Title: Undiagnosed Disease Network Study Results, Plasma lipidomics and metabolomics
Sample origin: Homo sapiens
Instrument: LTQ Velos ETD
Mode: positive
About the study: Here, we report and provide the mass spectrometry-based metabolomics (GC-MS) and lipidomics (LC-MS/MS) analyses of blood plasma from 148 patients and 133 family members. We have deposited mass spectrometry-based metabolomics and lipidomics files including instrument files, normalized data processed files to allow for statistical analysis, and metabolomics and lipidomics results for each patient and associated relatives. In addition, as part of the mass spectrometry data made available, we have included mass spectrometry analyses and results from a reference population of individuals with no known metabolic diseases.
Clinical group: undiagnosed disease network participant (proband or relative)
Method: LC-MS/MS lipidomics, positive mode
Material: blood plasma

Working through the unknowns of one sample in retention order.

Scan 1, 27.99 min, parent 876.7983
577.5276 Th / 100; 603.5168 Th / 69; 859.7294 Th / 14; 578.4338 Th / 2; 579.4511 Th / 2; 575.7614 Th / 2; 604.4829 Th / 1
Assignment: Composition C55H106NO6+; not identified further. This scan alone may not settle the call.

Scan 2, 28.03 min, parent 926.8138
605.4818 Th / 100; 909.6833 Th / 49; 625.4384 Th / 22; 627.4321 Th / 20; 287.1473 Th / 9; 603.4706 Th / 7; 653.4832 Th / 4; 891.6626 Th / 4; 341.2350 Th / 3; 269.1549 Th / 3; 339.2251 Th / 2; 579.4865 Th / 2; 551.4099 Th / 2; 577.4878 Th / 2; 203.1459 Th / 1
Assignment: Composition C59H108NO6+; not identified further. This scan alone may not settle the call.

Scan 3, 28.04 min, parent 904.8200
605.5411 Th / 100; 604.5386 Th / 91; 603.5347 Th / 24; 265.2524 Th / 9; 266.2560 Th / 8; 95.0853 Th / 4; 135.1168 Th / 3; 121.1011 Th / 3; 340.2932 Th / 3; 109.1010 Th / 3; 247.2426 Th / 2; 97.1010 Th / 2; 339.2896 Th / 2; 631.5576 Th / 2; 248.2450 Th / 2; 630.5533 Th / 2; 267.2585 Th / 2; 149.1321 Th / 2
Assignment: Composition C57H108NO6+; not identified further. The selected precursor is its M+2 isotope peak.

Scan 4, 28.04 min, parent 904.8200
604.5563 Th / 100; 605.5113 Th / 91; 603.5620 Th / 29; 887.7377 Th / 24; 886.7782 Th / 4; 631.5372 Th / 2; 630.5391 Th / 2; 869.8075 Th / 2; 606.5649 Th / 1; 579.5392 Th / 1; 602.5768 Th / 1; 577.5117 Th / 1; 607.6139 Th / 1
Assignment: Best ion formula, uncertain: C57H108NO6+. The selected precursor is its M+2 isotope peak.

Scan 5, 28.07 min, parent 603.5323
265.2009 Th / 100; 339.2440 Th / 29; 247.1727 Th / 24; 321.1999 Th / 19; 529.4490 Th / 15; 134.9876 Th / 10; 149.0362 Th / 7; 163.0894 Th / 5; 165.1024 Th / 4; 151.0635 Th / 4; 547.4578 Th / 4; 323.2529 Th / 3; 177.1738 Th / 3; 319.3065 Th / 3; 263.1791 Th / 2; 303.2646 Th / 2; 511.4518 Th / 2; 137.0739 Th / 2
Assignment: Composition C39H71O4+; not identified further. This scan alone may not settle the call. Much of the strong signal is not assigned to this ion.

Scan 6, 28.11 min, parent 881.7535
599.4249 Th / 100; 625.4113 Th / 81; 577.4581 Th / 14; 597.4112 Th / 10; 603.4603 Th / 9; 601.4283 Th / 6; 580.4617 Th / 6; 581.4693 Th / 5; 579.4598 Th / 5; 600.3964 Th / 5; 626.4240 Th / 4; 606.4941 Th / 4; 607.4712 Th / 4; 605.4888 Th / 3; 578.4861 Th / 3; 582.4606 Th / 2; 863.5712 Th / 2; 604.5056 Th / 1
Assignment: C55H102NaO6+; most likely C55H102O6 as [M+Na]+. No structure assigned. This scan alone may not settle the call.

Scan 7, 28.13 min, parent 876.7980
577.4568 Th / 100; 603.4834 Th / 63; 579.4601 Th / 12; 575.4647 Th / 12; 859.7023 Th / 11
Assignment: Best ion formula, uncertain: C55H106NO6+. This scan alone may not settle the call. Much of the strong signal is not assigned to this ion.

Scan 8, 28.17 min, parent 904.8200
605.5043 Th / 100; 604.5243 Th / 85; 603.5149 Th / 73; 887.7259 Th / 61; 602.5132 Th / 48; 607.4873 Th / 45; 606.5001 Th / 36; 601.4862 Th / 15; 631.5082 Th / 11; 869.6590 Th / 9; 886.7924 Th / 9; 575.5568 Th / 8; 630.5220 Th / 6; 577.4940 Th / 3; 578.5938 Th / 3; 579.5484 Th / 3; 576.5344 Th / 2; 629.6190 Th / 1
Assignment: Composition C57H108NO6+; not identified further. The selected precursor is its M+2 isotope peak.

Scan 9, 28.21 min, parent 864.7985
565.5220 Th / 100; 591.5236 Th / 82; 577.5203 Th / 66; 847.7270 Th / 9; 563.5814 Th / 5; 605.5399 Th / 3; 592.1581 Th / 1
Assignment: Composition C54H106NO6+; not identified further.

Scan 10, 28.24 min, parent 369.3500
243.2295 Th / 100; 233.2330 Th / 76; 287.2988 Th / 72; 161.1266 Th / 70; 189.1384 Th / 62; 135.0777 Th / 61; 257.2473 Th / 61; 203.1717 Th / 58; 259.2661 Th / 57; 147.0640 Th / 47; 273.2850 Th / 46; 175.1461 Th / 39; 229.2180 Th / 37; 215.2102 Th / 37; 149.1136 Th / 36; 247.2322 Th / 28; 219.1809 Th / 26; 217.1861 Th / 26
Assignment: Best ion formula, uncertain: C27H45+. This scan alone may not settle the call. Much of the strong signal is not assigned to this ion.

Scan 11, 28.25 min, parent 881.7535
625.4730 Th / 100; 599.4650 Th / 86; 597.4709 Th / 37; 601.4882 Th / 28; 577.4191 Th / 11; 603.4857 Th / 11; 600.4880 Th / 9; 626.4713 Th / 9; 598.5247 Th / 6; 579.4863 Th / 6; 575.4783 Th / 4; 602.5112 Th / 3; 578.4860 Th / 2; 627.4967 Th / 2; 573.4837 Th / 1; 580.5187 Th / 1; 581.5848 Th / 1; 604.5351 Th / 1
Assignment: Composition C55H102NaO6+; not identified further. This scan alone may not settle the call.

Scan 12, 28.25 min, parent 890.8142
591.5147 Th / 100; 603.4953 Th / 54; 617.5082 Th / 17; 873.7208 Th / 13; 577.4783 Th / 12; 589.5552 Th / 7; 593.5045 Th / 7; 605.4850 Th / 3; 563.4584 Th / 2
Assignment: Best ion formula, uncertain: C56H108NO6+. Much of the strong signal is not assigned to this ion.

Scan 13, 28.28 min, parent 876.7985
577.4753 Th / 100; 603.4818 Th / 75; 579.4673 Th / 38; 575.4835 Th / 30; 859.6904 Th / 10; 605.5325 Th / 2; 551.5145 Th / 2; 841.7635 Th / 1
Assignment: Best ion formula, uncertain: C55H106NO6+. This scan alone may not settle the call.

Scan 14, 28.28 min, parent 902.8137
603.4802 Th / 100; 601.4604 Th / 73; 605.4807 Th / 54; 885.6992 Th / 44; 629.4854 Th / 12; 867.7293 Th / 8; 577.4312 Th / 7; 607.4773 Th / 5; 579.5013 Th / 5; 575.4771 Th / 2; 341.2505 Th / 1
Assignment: Best ion formula, uncertain: C57H108NO6+.

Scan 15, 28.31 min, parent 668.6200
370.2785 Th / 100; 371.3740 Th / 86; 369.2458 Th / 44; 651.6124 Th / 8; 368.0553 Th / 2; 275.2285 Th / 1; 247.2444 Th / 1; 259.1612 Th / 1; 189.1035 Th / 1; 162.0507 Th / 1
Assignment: Best ion formula, uncertain: C41H82NO5+. This scan alone may not settle the call. Much of the strong signal is not assigned to this ion.

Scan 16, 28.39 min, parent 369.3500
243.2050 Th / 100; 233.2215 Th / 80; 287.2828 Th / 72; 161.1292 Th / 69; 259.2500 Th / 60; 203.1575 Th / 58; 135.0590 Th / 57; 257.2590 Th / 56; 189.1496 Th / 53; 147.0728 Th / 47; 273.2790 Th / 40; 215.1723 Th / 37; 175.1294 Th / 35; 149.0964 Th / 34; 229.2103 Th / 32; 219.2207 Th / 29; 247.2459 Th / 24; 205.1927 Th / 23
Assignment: Composition C27H45+; not identified further. This scan alone may not settle the call. Much of the strong signal is not assigned to this ion.

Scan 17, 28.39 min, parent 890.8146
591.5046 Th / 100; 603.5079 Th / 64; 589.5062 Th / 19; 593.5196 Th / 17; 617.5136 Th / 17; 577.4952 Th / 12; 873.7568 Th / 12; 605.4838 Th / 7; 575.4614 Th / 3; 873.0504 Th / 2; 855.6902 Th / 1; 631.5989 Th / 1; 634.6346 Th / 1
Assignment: Composition C56H108NO6+; not identified further. Much of the strong signal is not assigned to this ion.

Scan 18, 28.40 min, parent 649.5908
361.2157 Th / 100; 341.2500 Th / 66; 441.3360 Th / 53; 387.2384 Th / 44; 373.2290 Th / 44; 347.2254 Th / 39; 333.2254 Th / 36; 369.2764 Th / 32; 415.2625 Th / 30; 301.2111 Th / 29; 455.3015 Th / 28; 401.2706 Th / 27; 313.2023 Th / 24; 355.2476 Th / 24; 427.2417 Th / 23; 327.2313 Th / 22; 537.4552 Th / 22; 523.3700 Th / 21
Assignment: Best ion formula, uncertain: C45H77O2+. This scan alone may not settle the call. Much of the strong signal is not assigned to this ion.

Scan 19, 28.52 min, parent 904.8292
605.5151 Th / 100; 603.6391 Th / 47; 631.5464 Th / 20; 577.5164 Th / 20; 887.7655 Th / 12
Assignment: C57H110NO6+; most likely C57H106O6 as [M+NH4]+. No structure assigned. This scan alone may not settle the call.

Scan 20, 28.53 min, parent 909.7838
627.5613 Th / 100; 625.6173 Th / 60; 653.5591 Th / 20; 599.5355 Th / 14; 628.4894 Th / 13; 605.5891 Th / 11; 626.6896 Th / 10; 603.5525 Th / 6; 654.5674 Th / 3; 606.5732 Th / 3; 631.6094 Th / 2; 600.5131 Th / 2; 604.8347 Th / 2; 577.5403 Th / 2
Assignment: Composition C57H106NaO6+; not identified further. This scan alone may not settle the call.

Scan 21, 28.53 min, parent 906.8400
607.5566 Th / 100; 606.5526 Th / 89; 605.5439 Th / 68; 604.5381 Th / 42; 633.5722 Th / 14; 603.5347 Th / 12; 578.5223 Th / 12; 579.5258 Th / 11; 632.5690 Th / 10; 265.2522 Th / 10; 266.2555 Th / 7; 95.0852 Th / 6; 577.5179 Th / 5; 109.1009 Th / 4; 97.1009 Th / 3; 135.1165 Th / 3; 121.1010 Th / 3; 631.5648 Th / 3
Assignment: Composition C57H110NO6+; not identified further. The selected precursor is its M+2 isotope peak.

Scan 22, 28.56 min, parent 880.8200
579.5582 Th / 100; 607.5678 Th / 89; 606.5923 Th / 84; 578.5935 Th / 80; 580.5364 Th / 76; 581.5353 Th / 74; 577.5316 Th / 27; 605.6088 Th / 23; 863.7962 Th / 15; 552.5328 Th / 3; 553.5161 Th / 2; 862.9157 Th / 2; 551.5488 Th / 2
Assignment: Composition C55H108NO6+; not identified further. The selected precursor is its M+2 isotope peak.

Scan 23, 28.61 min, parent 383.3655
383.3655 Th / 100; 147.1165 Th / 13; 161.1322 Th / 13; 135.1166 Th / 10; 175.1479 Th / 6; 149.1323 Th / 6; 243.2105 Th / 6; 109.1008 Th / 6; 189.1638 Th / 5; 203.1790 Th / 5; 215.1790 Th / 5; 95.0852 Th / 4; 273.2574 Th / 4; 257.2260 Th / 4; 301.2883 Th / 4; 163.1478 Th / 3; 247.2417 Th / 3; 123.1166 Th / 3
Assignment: Peaks explained: 175.1479 C13H19+, 161.1322 C12H17+, 147.1165 C11H15+, 135.1166 C10H15+. Composition C28H47+; not identified further.
Candidates, with the chance of each: 0.30 Campesterol, CC(C)C(C)CCC(C)C1CCC2C3CC=C4CC(O)CCC4(C)C3CCC12C as [M+H-H2O]+; 0.04 6alpha-hydroxycampestanol, CC(C)C(C)CCC(C)C1CCC2C3CC(O)C4CC(O)CCC4(C)C3CCC12C as [M+H-2H2O]+; 0.66 not listed

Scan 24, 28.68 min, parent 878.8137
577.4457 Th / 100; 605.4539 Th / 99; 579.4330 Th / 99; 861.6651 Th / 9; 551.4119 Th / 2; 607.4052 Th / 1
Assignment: Best ion formula, uncertain: C55H108NO6+. Much of the strong signal is not assigned to this ion.

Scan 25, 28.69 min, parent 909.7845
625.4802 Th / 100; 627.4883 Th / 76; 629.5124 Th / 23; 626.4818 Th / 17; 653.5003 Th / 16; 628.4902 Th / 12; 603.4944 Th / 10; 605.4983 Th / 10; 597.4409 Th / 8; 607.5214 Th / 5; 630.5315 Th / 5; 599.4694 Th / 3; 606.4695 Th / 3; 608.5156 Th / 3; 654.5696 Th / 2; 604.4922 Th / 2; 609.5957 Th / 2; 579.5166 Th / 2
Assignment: Best ion formula, uncertain: C57H106NaO6+.
